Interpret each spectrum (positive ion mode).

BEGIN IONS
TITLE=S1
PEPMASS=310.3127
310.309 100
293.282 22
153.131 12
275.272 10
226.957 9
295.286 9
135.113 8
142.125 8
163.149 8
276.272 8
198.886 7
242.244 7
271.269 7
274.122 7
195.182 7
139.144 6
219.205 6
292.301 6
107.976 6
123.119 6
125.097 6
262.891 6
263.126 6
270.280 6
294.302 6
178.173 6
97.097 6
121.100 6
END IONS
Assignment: Precursor loses H2O to 292.301. Ion formula probably C20H40NO+. A better scan would help confirm this. It comes off at 9.4 min.

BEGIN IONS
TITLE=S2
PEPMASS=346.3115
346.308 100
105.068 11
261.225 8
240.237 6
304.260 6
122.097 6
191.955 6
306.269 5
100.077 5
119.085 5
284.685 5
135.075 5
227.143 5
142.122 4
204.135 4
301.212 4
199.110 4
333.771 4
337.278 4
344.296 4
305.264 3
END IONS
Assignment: Ion formula probably C23H40NO+. A better scan would help confirm this. It comes off at 9.2 min.

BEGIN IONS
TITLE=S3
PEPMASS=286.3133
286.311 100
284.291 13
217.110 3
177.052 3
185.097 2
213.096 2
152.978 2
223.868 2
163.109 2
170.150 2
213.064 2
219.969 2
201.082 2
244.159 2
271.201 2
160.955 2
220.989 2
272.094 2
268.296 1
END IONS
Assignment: Ion formula C18H40NO+; adduct and structure open. A better scan would help confirm this. It comes off at 9.7 min.

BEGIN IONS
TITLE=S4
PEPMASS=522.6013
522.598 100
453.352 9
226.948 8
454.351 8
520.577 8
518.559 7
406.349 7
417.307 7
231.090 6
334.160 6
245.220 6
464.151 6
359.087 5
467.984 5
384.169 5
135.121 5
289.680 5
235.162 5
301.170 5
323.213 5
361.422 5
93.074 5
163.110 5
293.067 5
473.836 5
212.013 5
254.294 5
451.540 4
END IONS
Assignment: Ion formula probably C36H76N+. A better scan would help confirm this. It comes off at 8.6 min.

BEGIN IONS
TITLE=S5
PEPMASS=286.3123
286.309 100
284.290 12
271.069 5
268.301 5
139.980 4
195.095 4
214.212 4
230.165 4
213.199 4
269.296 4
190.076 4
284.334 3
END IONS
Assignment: Precursor loses H2O to 268.301. Ion formula C18H40NO+; adduct and structure open. A better scan would help confirm this. It comes off at 9.1 min.

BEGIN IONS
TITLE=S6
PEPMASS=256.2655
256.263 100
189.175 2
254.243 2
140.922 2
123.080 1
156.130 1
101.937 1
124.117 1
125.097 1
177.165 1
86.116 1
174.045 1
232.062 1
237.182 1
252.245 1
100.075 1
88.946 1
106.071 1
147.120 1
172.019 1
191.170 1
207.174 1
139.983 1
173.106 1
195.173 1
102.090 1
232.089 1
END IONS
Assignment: Ion formula probably C16H34NO+. May be an in-source fragment. It comes off at 8.1 min.

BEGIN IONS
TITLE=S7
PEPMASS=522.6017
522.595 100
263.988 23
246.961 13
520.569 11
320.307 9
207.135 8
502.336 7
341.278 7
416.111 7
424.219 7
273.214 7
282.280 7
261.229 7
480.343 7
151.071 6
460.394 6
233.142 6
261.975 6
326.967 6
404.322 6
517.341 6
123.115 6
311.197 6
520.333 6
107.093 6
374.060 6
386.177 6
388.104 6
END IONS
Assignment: Ion formula probably C36H76N+. A better scan would help confirm this. It comes off at 8.2 min.

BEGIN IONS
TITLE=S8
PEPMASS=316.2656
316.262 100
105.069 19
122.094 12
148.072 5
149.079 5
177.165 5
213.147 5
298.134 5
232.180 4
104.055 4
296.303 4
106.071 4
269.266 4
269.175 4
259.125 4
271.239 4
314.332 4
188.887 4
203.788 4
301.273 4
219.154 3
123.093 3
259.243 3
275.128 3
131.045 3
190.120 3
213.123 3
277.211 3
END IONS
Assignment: Ion formula probably C21H34NO+. A better scan would help confirm this. It comes off at 7.7 min.

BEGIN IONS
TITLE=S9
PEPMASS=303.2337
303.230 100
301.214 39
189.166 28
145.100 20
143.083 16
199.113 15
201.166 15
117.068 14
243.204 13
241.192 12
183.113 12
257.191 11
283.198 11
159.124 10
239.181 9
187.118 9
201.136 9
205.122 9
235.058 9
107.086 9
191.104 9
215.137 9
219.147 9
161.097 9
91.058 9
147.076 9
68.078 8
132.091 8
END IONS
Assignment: Precursor loses C2H6O to 257.191. Fragments: 257.191 C18H25O+, 241.192 C18H25+, 239.181 C18H23+, 205.122 C13H17O2+, 201.166 C15H21+, 145.100 C11H13+. Ion formula probably C20H31O2+. It comes off at 6.7 min.

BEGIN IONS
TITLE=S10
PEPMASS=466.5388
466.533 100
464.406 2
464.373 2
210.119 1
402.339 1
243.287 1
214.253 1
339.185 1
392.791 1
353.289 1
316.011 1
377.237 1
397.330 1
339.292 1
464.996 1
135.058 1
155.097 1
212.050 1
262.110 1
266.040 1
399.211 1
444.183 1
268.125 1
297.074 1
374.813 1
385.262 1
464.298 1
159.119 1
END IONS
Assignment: Ion formula probably C32H68N+. A better scan would help confirm this. It comes off at 9.5 min.

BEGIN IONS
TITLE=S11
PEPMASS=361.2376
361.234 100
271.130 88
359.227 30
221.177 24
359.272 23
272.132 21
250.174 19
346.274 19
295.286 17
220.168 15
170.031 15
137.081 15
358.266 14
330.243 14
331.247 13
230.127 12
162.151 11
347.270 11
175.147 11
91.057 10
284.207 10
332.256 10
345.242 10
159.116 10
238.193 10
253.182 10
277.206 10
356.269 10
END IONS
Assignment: Fragments: 221.177 C11H25O4+, 175.147 C13H19+, 137.081 C5H13O4+. Ion formula probably C22H33O4+. Some main peaks are unassigned, so the spectrum may be mixed. It comes off at 6.6 min.

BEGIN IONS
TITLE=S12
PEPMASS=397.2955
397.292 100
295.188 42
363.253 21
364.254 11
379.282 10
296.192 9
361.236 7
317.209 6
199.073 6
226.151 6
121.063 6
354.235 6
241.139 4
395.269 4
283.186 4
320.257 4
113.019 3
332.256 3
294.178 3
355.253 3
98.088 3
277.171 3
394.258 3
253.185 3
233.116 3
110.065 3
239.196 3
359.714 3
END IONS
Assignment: Precursor loses H2O to 379.282. C23H41O5+; most likely C23H40O5 as [M+H]+. No structure assigned. A better scan would help confirm this. (p = 0.86). It comes off at 6.5 min.
Structure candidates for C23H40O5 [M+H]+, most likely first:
  31% CCCCCCC(C)(C)c1ccc(OCCOCCOCCOCCO)cc1
  4% CCCC(C)(CC(C)C)c1ccc(OCCOCCOCCOCCO)cc1
  3% CCC(C)CCC(CC)c1ccc(OCCOCCOCCOCCO)cc1
  62% none of these

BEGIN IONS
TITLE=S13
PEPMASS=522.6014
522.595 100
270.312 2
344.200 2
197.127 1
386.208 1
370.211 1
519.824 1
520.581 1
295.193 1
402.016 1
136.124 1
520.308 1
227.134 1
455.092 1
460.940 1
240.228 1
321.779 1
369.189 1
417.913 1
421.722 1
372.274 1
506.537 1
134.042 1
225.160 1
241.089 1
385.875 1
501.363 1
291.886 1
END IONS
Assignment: Ion formula probably C36H76N+. A better scan would help confirm this. It comes off at 9.1 min.

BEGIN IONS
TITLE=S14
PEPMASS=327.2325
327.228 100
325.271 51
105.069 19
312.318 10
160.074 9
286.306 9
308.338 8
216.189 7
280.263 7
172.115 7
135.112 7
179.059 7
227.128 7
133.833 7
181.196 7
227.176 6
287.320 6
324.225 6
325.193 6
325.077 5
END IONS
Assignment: Ion formula probably C20H32NaO2+. Another ion of the same compound would help confirm this. It comes off at 8.4 min.

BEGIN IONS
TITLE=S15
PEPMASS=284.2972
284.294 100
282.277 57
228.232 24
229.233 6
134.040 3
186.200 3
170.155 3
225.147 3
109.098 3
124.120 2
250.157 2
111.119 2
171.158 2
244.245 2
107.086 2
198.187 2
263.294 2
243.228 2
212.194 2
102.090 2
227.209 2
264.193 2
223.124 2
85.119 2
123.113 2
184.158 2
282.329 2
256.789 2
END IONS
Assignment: Precursor loses C4H8 to 228.232. Fragment formulas: 228.232 C14H30NO+, 170.155 C10H20NO+. Ion formula probably C18H38NO+. It comes off at 8.6 min.

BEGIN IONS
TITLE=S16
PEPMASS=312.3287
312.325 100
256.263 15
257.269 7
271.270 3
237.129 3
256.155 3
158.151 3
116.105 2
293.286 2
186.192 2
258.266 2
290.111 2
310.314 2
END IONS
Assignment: Precursor loses C4H8 to 256.263. C20H42NO+; most likely C20H41NO as [M+H]+. No structure assigned. It comes off at 9.6 min.

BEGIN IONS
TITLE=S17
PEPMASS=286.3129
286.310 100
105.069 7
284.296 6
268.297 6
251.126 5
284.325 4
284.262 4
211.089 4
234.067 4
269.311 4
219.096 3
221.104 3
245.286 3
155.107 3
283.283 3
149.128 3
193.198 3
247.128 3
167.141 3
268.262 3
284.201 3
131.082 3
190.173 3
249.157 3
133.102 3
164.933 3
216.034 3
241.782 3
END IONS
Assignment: Ion formula C18H40NO+; adduct and structure open. A better scan would help confirm this. It comes off at 7.1 min.

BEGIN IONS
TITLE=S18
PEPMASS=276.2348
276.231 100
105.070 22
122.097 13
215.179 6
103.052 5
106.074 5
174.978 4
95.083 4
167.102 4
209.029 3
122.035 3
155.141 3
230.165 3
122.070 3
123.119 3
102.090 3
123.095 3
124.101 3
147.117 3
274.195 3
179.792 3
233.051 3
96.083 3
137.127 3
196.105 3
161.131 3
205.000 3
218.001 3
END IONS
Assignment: Tentatively phenylethylamide 275, CCCCCCCCCC(=O)NCCc1ccccc1 or a related isomer (C18H29NO, [M+H]+). It comes off at 6.7 min.

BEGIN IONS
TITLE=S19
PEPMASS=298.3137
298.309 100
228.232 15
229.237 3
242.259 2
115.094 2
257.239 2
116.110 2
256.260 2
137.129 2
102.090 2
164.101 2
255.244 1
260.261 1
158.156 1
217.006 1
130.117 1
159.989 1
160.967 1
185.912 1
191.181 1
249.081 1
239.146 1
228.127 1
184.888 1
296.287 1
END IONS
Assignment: Fragments: 228.232 C14H30NO+, 102.090 C5H12NO+. Tentatively amylamine-C14:0, CCCCCCCCCCCCCC(=O)NCCCCC or a related isomer (C19H39NO, [M+H]+). (p = 0.53). It comes off at 9.0 min.
Structure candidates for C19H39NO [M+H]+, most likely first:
  14% amylamine-C14:0, CCCCCCCCCCCCCC(=O)NCCCCC
  86% none of these

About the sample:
Source: Cyanobacteria
Instrument: maXis
Preparation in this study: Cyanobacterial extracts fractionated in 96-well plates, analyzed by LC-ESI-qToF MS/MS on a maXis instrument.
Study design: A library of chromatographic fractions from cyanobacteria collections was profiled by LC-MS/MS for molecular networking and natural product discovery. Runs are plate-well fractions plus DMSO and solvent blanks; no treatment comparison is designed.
Method: LC-ESI-qToF MS/MS, maXis
Title: Cyanobacteria
Accession: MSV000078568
